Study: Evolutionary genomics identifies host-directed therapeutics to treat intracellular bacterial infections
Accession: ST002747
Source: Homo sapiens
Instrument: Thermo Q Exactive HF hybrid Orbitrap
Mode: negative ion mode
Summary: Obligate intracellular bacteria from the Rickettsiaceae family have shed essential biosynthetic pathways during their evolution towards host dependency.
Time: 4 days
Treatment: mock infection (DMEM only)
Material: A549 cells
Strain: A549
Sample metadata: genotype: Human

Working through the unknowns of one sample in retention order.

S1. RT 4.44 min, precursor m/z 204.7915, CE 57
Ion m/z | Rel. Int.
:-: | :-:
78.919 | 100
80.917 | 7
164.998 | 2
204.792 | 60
Reads as inorganic or metal-containing ion. Confidence 0.80.

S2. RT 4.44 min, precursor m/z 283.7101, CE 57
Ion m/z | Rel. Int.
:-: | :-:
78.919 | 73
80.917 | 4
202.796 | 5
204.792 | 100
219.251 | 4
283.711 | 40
Reads as inorganic or metal-containing ion. Confidence 0.80.

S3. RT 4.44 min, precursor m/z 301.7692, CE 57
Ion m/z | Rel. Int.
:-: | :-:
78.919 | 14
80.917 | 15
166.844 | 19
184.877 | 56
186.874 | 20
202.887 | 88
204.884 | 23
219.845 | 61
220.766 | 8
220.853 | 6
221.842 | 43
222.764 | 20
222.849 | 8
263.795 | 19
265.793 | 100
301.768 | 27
Reads as inorganic or metal-containing ion. Confidence 0.80.

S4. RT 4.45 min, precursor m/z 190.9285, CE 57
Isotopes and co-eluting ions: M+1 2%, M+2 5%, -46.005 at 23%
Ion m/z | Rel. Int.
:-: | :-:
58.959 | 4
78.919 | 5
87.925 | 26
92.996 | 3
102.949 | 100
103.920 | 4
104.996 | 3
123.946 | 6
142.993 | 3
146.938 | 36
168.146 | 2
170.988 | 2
Reads as inorganic or metal-containing ion. Confidence 0.80.

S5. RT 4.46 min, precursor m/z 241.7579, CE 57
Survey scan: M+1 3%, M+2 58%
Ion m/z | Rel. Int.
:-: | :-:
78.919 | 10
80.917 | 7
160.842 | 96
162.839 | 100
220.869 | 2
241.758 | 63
Reads as inorganic or metal-containing ion. Confidence 0.80.

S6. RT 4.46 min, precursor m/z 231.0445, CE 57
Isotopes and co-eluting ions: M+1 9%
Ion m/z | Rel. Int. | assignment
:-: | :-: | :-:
74.025 | 84 | C2H4NO2-
75.009 | 16 | C2H3O3-
78.919 | 39 | 
80.917 | 40 | 
84.046 | 15 | C4H6NO-
100.004 | 42 | C3H2NO3-
109.041 | 38 | C5H5N2O-
117.128 | 12 | 
149.916 | 14 | 
185.057 | 100 | C7H9N2O4-
185.819 | 30 | 
197.057 | 15 | C8H9N2O4-
203.829 | 22 | 
[M-H]- of C8H12N2O4S; a weak lead is 2-[(3-acetyl-1,3-thiazolidine-4-carbonyl)amino]acetic acid, CC(=O)N1CSCC1C(=O)NCC(=O)O or something close to it. This scan alone may not settle the call. Confidence 0.51.
Candidates for C8H12N2O4S [M-H]-, with the chance of each: 2-[(3-acetyl-1,3-thiazolidine-4-carbonyl)amino]acetic acid, CC(=O)N1CSCC1C(=O)NCC(=O)O (0.51); none of these (0.49)

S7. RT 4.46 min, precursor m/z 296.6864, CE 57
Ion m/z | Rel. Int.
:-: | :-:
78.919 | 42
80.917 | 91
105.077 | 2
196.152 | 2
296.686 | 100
Reads as inorganic or metal-containing ion. Confidence 0.65.

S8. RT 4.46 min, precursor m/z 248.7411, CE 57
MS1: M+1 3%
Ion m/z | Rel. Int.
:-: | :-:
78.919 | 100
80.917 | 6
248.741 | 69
Reads as inorganic or metal-containing ion. Confidence 0.65.

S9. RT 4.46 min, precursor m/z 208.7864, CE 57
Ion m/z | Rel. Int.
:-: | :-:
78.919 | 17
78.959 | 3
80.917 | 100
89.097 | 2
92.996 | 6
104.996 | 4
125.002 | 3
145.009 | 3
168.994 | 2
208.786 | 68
Reads as inorganic or metal-containing ion. Confidence 0.80.

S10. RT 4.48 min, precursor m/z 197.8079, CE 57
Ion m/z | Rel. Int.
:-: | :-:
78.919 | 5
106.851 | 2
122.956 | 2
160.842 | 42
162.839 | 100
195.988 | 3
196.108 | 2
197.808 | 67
Reads as inorganic or metal-containing ion. Confidence 0.65.

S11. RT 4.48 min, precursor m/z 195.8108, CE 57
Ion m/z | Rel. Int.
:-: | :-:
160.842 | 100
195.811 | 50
Reads as inorganic or metal-containing ion. Confidence 0.65.

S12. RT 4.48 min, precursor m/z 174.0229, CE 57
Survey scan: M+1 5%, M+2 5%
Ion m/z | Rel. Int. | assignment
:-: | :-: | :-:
53.967 | 9 | 
99.926 | 25 | 
102.038 | 10 | C4H8NS-
111.849 | 10 | 
112.040 | 28 | C5H6NO2-
115.920 | 13 | 
116.928 | 12 | 
130.033 | 100 | C5H8NOS-
174.023 | 11 | precursor
Tentative composition C6H8NO3S-. Confidence 0.70.
Candidates for C6H9NO3S [M-H]-, with the chance of each: 2-[(2-oxothiolan-3-yl)amino]acetic acid, O=C(O)CNC1CCSC1=O (0.15); 1-sulfanylcarbonylpyrrolidine-2-carboxylic acid, O=C(O)C1CCCN1C(=O)S (0.07); 4-oxo-4-(2-sulfanylethylamino)but-2-enoic acid, O=C(O)C=CC(=O)NCCS (0.05); 6-methyl-5-oxothiomorpholine-3-carboxylic acid, CC1SCC(C(=O)O)NC1=O (0.03); CC1(C)SC(C(=O)O)NC1=O (in silico) (0.03); none of these (0.67)

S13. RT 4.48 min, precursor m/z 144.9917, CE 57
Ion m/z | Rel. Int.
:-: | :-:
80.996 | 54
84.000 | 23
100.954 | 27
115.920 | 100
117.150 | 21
Tentative composition C3HF4O2-. Some main peaks are unassigned, so the spectrum may be mixed. The spectrum may be mixed.

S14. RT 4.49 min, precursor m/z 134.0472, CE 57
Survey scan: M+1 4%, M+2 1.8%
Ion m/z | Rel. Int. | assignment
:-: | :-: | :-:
50.925 | 2 | 
92.025 | 12 | C4H2N3-
107.036 | 34 | C4H3N4-
134.047 | 100 | precursor
[M-H]- of C5H5N5; best candidate, uncertain: Adenine, Nc1nc[nH]c2ncnc1-2. Confidence 0.66.
Candidates for C5H5N5 [M-H]-, with the chance of each: Adenine, Nc1nc[nH]c2ncnc1-2 (0.66); 1H-Pyrazolo[3,4-d]pyrimidin-4-amine, Nc1ncnc2[nH]ncc12 (0.13); none of these (0.21)

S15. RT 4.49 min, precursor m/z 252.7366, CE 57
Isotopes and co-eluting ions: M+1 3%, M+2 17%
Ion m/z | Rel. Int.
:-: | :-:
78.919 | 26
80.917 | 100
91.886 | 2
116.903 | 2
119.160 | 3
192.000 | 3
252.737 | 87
Reads as inorganic or metal-containing ion. Confidence 0.65.
